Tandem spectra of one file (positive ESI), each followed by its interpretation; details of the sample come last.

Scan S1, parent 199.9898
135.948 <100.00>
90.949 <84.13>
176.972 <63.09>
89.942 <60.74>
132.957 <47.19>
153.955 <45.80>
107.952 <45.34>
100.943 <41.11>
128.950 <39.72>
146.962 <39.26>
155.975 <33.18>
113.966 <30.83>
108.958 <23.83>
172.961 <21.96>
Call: Unassigned. Observed at 0.2 min.

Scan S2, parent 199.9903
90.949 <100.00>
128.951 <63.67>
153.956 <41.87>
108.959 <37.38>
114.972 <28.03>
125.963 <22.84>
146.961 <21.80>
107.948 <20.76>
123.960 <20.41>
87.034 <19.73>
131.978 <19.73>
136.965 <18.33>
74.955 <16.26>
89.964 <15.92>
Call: No annotation. Observed at 1.1 min.

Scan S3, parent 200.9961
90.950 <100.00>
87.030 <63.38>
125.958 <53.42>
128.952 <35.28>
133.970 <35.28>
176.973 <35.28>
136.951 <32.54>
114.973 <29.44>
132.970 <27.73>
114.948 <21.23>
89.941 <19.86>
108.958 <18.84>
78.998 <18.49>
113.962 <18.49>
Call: No annotation. Observed at 0.5 min.

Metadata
Acquired on: maXis
Run type: blank
Dataset: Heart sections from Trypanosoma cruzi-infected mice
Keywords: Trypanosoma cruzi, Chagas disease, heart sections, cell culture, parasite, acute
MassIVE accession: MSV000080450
